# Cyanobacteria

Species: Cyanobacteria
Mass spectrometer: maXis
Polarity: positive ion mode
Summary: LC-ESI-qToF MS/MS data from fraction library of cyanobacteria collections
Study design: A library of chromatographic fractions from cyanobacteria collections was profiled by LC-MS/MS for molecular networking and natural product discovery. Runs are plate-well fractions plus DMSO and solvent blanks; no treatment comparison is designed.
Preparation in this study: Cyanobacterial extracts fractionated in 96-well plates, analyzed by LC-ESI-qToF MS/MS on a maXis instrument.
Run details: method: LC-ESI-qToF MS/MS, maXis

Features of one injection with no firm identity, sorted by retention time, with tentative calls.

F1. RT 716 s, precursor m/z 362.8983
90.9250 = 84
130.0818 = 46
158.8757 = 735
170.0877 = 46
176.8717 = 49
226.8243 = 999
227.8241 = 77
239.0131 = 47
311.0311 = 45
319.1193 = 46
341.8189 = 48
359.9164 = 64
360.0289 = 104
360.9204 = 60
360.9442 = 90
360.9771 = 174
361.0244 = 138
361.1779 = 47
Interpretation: Reads as inorganic or metal-containing ion. A better scan would help confirm this. Estimated probability 0.78.

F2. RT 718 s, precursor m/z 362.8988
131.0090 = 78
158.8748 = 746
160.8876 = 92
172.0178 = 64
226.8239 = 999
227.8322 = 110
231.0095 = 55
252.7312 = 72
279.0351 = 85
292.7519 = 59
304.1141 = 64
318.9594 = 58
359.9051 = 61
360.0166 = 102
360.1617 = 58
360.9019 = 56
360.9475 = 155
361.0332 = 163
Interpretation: Reads as inorganic or metal-containing ion. Estimated probability 0.80.

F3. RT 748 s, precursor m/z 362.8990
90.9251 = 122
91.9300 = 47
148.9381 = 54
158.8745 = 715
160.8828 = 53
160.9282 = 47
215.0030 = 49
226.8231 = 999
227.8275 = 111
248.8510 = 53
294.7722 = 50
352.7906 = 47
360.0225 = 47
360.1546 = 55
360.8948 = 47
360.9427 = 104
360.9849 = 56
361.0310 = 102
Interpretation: Reads as inorganic or metal-containing ion. Estimated probability 0.80.
